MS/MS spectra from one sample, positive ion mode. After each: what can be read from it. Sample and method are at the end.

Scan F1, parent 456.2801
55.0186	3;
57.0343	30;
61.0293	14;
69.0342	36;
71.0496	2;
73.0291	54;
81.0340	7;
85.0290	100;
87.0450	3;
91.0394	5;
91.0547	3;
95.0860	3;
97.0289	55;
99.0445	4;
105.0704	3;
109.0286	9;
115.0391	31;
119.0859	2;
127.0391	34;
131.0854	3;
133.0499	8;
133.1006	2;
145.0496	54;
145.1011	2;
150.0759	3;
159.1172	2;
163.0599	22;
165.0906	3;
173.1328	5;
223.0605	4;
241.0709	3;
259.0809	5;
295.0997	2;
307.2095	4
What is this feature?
Tentatively CCCCCCCCOC1OC(COC2OC(C)C(O)C(O)C2O)C(O)C(O)C1O or a related isomer (C20H38O10, [M+NH4]+). Estimated probability 0.52. Collision energy 27.5.
Fragment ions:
- 57.0343 C3H5O+
- 61.0293 C2H5O2+
- 69.0342 C4H5O+
- 73.0291 C3H5O2+
- 81.0340 C5H5O+
- 85.0290 C4H5O2+
- 91.0394 C3H7O3+
- 97.0289 C5H5O2+
- 109.0286 C6H5O2+
- 115.0391 C5H7O3+
- 127.0391 C6H7O3+
- 133.0499 C5H9O4+
- 145.0496 C6H9O4+
- 163.0599 C6H11O5+
- 173.1328 C13H17+

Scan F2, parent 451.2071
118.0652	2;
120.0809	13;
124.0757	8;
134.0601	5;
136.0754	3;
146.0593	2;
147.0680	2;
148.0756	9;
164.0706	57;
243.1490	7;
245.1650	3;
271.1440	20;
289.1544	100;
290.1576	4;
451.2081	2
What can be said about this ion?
Ion formula probably C22H31N2O8+. Estimated probability 0.81. Collision energy 27.5.
Fragment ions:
- 120.0809 C8H10N+
- 124.0757 C7H10NO+
- 134.0601 C8H8NO+
- 148.0756 C9H10NO+
- 164.0706 C9H10NO2+
- 243.1490 C15H19N2O+
- 271.1440 C16H19N2O2+
- 289.1544 C16H21N2O3+
- 451.2081 precursor

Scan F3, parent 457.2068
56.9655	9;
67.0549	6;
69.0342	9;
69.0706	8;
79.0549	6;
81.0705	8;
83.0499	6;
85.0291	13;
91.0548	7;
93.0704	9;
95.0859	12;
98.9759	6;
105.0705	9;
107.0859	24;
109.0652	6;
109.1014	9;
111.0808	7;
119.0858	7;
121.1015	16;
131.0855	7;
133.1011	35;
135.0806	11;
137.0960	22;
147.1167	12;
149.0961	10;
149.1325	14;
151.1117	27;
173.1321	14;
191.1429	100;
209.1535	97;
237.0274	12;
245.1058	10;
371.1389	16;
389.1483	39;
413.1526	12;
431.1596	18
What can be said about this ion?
Likely formula C22H32O10 ([M+H]+, ion C22H33O10+). Estimated probability 0.87. Collision energy 27.5.
Fragment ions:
- 67.0549 C5H7+
- 69.0342 C4H5O+
- 69.0706 C5H9+
- 79.0549 C6H7+
- 81.0705 C6H9+
- 83.0499 C5H7O+
- 85.0291 C4H5O2+
- 91.0548 C7H7+
- 93.0704 C7H9+
- 95.0859 C7H11+
- 105.0705 C8H9+
- 107.0859 C8H11+
- 109.0652 C7H9O+
- 109.1014 C8H13+
- 111.0808 C7H11O+
- 119.0858 C9H11+
- 121.1015 C9H13+
- 131.0855 C10H11+
- 133.1011 C10H13+
- 135.0806 C9H11O+
- 137.0960 C9H13O+
- 147.1167 C11H15+
- 149.0961 C10H13O+
- 149.1325 C11H17+
- 151.1117 C10H15O+
- 173.1321 C13H17+
- 191.1429 C13H19O+
- 209.1535 C13H21O2+
Structure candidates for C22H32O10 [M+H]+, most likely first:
- CC1=CC(=O)CC(C)(C)C1C=CC(C)OC1OC(COC(=O)CC(=O)O)C(O)C(O)C1O (in silico) (0.14)
- not listed (0.86)

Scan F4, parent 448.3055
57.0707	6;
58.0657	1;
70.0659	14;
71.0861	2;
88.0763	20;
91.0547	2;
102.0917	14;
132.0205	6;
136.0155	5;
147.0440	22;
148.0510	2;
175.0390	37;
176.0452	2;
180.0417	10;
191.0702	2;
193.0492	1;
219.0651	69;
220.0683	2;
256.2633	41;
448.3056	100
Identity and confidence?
Ion formula probably C26H42NO5+. Estimated probability 0.51. Collision energy 27.5.
Fragment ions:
- 57.0707 C4H9+
- 70.0659 C4H8N+
- 88.0763 C4H10NO+
- 102.0917 C5H12NO+
- 147.0440 C9H7O2+
- 175.0390 C10H7O3+
- 180.0417 C9H8O4+•
- 219.0651 C12H11O4+
- 256.2633 C16H34NO+
- 448.3056 precursor

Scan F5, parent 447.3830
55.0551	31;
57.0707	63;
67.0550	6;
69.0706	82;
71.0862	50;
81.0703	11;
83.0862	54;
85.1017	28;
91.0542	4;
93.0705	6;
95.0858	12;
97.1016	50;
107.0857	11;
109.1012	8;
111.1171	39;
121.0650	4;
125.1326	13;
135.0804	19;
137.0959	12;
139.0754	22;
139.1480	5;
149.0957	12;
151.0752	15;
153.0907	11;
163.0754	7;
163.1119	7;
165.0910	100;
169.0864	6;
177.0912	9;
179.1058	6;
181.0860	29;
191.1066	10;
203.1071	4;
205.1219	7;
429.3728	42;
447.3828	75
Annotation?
Mass differences fit H2O to 429.3728. By mass alone: 169.0864 C9H13O3+, 163.1119 C11H15O+, 139.1480 C10H19+, 137.0959 C9H13O+, 135.0804 C9H11O+, 125.1326 C9H17+, 111.1171 C8H15+, 109.1012 C8H13+, 107.0857 C8H11+, 97.1016 C7H13+, 95.0858 C7H11+, 93.0705 C7H9+, 85.1017 C6H13+, 83.0862 C6H11+, 81.0703 C6H9+, 71.0862 C5H11+. No confident formula. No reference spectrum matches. Collision energy 27.5.

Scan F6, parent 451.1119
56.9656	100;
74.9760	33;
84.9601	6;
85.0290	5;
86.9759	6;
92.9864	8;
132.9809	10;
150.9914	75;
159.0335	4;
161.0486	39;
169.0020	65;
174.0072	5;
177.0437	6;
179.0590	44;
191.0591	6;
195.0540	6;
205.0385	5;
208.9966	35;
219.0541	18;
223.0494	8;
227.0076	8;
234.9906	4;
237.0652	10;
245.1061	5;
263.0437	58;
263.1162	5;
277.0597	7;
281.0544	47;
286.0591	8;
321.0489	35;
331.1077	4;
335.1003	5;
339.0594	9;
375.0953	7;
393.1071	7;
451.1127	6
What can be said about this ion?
Reads as metal adduct ion. Estimated probability 0.72. Collision energy 27.5.

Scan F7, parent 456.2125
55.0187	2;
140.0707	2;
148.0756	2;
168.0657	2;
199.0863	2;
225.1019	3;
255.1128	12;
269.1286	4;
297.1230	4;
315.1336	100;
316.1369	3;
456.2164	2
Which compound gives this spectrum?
Ion formula probably C24H30N3O6+. Estimated probability 0.58. Collision energy 27.5.
Fragment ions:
- 255.1128 C15H15N2O2+
- 315.1336 C17H19N2O4+
- 456.2164 precursor

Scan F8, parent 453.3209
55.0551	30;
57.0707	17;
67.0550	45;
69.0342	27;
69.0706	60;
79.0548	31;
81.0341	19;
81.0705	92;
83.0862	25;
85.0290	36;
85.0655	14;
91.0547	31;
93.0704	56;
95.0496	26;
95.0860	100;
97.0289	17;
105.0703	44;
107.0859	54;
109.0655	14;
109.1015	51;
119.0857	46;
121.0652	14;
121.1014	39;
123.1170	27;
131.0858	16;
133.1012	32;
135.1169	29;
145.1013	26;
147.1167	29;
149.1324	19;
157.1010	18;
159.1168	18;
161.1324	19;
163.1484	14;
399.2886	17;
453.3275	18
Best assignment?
Likely formula C26H44O6 ([M+H]+, ion C26H45O6+). Estimated probability 0.80. Collision energy 27.5.
Fragment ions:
- 55.0551 C4H7+
- 57.0707 C4H9+
- 67.0550 C5H7+
- 69.0342 C4H5O+
- 69.0706 C5H9+
- 79.0548 C6H7+
- 81.0341 C5H5O+
- 81.0705 C6H9+
- 83.0862 C6H11+
- 85.0290 C4H5O2+
- 85.0655 C5H9O+
- 91.0547 C7H7+
- 93.0704 C7H9+
- 95.0496 C6H7O+
- 95.0860 C7H11+
- 97.0289 C5H5O2+
- 105.0703 C8H9+
- 107.0859 C8H11+
- 109.0655 C7H9O+
- 109.1015 C8H13+
- 119.0857 C9H11+
- 121.0652 C8H9O+
- 121.1014 C9H13+
- 123.1170 C9H15+
- 131.0858 C10H11+
- 133.1012 C10H13+
- 135.1169 C10H15+
- 145.1013 C11H13+
- 147.1167 C11H15+
- 149.1324 C11H17+
- 157.1010 C12H13+
- 159.1168 C12H15+
- 161.1324 C12H17+
- 163.1484 C12H19+
- 399.2886 C26H39O3+ loss of 3 H2O

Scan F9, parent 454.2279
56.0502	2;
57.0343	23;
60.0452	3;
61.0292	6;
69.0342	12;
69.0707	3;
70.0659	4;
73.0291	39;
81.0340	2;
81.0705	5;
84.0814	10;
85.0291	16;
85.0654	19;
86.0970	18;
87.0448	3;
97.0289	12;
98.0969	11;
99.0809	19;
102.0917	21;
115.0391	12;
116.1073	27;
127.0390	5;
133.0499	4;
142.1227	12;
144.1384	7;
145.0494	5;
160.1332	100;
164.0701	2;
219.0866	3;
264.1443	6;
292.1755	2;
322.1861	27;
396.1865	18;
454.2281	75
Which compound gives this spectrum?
Ion formula probably C19H36NO11+. Estimated probability 0.69. Collision energy 27.5.
Fragment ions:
- 57.0343 C3H5O+
- 61.0292 C2H5O2+
- 69.0342 C4H5O+
- 70.0659 C4H8N+
- 73.0291 C3H5O2+
- 81.0705 C6H9+
- 84.0814 C5H10N+
- 85.0291 C4H5O2+
- 85.0654 C5H9O+
- 86.0970 C5H12N+
- 97.0289 C5H5O2+
- 98.0969 C6H12N+
- 99.0809 C6H11O+
- 102.0917 C5H12NO+
- 115.0391 C5H7O3+
- 116.1073 C6H14NO+
- 127.0390 C6H7O3+
- 133.0499 C5H9O4+
- 142.1227 C8H16NO+
- 144.1384 C8H18NO+
- 145.0494 C6H9O4+
- 160.1332 C8H18NO2+
- 264.1443 C11H22NO6+
- 322.1861 C14H28NO7+
- 396.1865 C16H30NO10+ loss of C3H6O
- 454.2281 precursor

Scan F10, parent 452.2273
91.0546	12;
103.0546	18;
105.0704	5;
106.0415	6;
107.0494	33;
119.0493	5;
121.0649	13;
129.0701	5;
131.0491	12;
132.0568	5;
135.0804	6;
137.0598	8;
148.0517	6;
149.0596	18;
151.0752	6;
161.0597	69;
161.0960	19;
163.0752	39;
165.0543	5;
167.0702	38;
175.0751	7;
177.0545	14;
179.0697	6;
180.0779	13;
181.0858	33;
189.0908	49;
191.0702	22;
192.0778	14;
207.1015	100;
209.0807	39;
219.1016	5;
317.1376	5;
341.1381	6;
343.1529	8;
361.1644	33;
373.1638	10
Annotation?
Likely formula C23H30O8 ([M+NH4]+, ion C23H34NO8+). Estimated probability 0.71. Collision energy 27.5.
Fragment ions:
- 91.0546 C7H7+
- 103.0546 C8H7+
- 105.0704 C8H9+
- 107.0494 C7H7O+
- 119.0493 C8H7O+
- 121.0649 C8H9O+
- 129.0701 C10H9+
- 131.0491 C9H7O+
- 135.0804 C9H11O+
- 137.0598 C8H9O2+
- 149.0596 C9H9O2+
- 151.0752 C9H11O2+
- 161.0597 C10H9O2+
- 161.0960 C11H13O+
- 163.0752 C10H11O2+
- 165.0543 C9H9O3+
- 167.0702 C9H11O3+
- 175.0751 C11H11O2+
- 177.0545 C10H9O3+
- 179.0697 C10H11O3+
- 180.0779 C10H12O3+•
- 181.0858 C10H13O3+
- 189.0908 C12H13O2+
- 191.0702 C11H11O3+
- 192.0778 C11H12O3+•
- 207.1015 C12H15O3+
- 209.0807 C11H13O4+
- 219.1016 C13H15O3+
- 317.1376 C18H21O5+
- 341.1381 C20H21O5+
- 361.1644 C20H25O6+ loss of C3H9NO2
- 373.1638 C21H25O6+ loss of C2H9NO2

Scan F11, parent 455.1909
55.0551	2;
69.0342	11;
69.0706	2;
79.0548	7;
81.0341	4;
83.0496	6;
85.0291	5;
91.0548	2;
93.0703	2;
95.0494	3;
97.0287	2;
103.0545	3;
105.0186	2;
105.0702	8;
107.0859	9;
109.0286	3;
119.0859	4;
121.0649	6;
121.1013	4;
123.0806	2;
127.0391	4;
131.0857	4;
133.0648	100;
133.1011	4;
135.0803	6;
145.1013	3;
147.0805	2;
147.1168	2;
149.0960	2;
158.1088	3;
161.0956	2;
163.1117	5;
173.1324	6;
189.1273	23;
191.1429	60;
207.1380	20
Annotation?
Ion formula probably C22H31O10+. Estimated probability 0.51. Collision energy 27.5.
Fragment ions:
- 69.0342 C4H5O+
- 79.0548 C6H7+
- 83.0496 C5H7O+
- 85.0291 C4H5O2+
- 105.0702 C8H9+
- 107.0859 C8H11+
- 119.0859 C9H11+
- 121.0649 C8H9O+
- 131.0857 C10H11+
- 133.0648 C9H9O+
- 135.0803 C9H11O+
- 163.1117 C11H15O+
- 173.1324 C13H17+
- 189.1273 C13H17O+
- 191.1429 C13H19O+
- 207.1380 C13H19O2+

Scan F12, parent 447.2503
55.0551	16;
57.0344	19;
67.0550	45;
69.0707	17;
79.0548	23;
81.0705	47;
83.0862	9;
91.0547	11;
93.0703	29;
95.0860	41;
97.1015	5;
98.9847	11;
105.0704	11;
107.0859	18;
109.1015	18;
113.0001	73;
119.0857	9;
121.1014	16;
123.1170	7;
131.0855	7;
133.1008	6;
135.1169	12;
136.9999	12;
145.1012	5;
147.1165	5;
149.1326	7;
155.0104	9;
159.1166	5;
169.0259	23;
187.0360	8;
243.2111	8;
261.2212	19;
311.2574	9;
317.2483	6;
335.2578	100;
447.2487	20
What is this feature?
Ion formula probably C22H40O7P+. Estimated probability 0.54. Collision energy 27.5.
Fragment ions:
- 55.0551 C4H7+
- 57.0344 C3H5O+
- 67.0550 C5H7+
- 69.0707 C5H9+
- 79.0548 C6H7+
- 81.0705 C6H9+
- 83.0862 C6H11+
- 91.0547 C7H7+
- 93.0703 C7H9+
- 95.0860 C7H11+
- 97.1015 C7H13+
- 98.9847 H4O4P+
- 105.0704 C8H9+
- 107.0859 C8H11+
- 109.1015 C8H13+
- 113.0001 CH6O4P+
- 119.0857 C9H11+
- 121.1014 C9H13+
- 123.1170 C9H15+
- 131.0855 C10H11+
- 133.1008 C10H13+
- 135.1169 C10H15+
- 136.9999 C3H6O4P+
- 145.1012 C11H13+
- 147.1165 C11H15+
- 149.1326 C11H17+
- 155.0104 C3H8O5P+
- 159.1166 C12H15+
- 169.0259 C4H10O5P+
- 187.0360 C4H12O6P+
- 243.2111 C18H27+
- 261.2212 C18H29O+
- 311.2574 C19H35O3+
- 317.2483 C21H33O2+
- 335.2578 C21H35O3+
- 447.2487 precursor
Structure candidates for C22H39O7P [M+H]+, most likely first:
- CCC=CCC=CCC=CCCCCCCCC(=O)OCC(O)COP(=O)(O)OC (in silico) (0.17)
- not listed (0.83)

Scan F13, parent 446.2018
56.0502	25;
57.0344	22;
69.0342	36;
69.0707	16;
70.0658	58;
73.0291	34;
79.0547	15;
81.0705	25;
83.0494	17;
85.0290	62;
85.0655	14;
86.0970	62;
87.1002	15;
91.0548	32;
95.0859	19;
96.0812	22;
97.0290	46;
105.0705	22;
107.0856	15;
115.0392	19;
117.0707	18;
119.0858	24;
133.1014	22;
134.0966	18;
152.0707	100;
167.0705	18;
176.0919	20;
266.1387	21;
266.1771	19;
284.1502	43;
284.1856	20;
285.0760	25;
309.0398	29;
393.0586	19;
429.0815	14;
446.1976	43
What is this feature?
Ion formula probably C20H32NO10+. Estimated probability 0.79. Collision energy 27.5.
Fragment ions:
- 57.0344 C3H5O+
- 69.0342 C4H5O+
- 69.0707 C5H9+
- 73.0291 C3H5O2+
- 79.0547 C6H7+
- 81.0705 C6H9+
- 83.0494 C5H7O+
- 85.0290 C4H5O2+
- 85.0655 C5H9O+
- 91.0548 C7H7+
- 95.0859 C7H11+
- 97.0290 C5H5O2+
- 105.0705 C8H9+
- 107.0856 C8H11+
- 115.0392 C5H7O3+
- 117.0707 C9H9+
- 119.0858 C9H11+
- 133.1014 C10H13+
- 152.0707 C8H10NO2+
- 167.0705 C9H11O3+
- 176.0919 C7H14NO4+
- 266.1387 C14H20NO4+
- 284.1502 C14H22NO5+
- 284.1856 C15H26NO4+
- 446.1976 precursor

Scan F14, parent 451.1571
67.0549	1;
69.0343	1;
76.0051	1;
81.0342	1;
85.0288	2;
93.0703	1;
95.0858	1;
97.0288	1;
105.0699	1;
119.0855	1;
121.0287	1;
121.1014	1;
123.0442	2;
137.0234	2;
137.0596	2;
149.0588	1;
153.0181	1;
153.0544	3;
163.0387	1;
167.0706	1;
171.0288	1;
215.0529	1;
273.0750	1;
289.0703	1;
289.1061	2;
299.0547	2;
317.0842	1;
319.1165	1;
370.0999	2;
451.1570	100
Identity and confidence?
Ion formula probably C20H28NaO10+. Estimated probability 0.84. Collision energy 27.5.
Fragment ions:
- 67.0549 C5H7+
- 69.0343 C4H5O+
- 81.0342 C5H5O+
- 85.0288 C4H5O2+
- 93.0703 C7H9+
- 95.0858 C7H11+
- 97.0288 C5H5O2+
- 105.0699 C8H9+
- 119.0855 C9H11+
- 121.0287 C7H5O2+
- 121.1014 C9H13+
- 123.0442 C7H7O2+
- 137.0234 C7H5O3+
- 137.0596 C8H9O2+
- 153.0181 C7H5O4+
- 153.0544 C8H9O3+
- 163.0387 C9H7O3+
- 167.0706 C9H11O3+
- 171.0288 C7H7O5+
- 215.0529 C7H12NaO6+
- 289.1061 C14H18NaO5+
- 317.0842 C11H18NaO9+
- 319.1165 C15H20NaO6+
- 451.1570 precursor

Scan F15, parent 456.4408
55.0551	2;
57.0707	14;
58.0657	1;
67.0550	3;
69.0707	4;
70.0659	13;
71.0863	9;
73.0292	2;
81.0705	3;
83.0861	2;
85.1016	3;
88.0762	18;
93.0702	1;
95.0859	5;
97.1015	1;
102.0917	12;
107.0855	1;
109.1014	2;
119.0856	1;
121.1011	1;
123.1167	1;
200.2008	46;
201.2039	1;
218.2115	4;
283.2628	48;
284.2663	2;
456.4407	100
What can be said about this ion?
Ion formula probably C28H58NO3+. Estimated probability 0.89. Collision energy 27.5.
Fragment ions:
- 57.0707 C4H9+
- 67.0550 C5H7+
- 69.0707 C5H9+
- 71.0863 C5H11+
- 81.0705 C6H9+
- 85.1016 C6H13+
- 95.0859 C7H11+
- 109.1014 C8H13+
- 200.2008 C12H26NO+
- 218.2115 C12H28NO2+
- 283.2628 C18H35O2+
- 456.4407 precursor

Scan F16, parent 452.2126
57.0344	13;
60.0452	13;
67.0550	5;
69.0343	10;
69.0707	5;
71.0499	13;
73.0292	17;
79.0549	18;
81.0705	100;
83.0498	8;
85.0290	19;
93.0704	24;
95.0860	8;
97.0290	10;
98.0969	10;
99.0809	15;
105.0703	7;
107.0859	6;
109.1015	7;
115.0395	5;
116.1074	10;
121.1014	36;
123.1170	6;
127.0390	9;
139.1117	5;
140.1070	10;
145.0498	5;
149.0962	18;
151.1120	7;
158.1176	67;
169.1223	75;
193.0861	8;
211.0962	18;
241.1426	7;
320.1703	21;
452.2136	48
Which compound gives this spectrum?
Ion formula probably C19H34NO11+. Estimated probability 0.77. Collision energy 27.5.
Fragment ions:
- 57.0344 C3H5O+
- 67.0550 C5H7+
- 69.0343 C4H5O+
- 69.0707 C5H9+
- 71.0499 C4H7O+
- 73.0292 C3H5O2+
- 79.0549 C6H7+
- 81.0705 C6H9+
- 83.0498 C5H7O+
- 85.0290 C4H5O2+
- 93.0704 C7H9+
- 95.0860 C7H11+
- 97.0290 C5H5O2+
- 99.0809 C6H11O+
- 105.0703 C8H9+
- 107.0859 C8H11+
- 109.1015 C8H13+
- 115.0395 C5H7O3+
- 121.1014 C9H13+
- 123.1170 C9H15+
- 127.0390 C6H7O3+
- 139.1117 C9H15O+
- 145.0498 C6H9O4+
- 149.0962 C10H13O+
- 151.1120 C10H15O+
- 158.1176 C8H16NO2+
- 169.1223 C10H17O2+
- 193.0861 C11H13O3+
- 211.0962 C11H15O4+
- 320.1703 C14H26NO7+
- 452.2136 precursor

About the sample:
Source given for the study: Lespedeza thunbergii subsp. Formosa
Instrument: Q Exactive
Data set: Reference metabolome of Lespedeza thunbergii subsp. Formosa, several tissues, redundant spectra removed
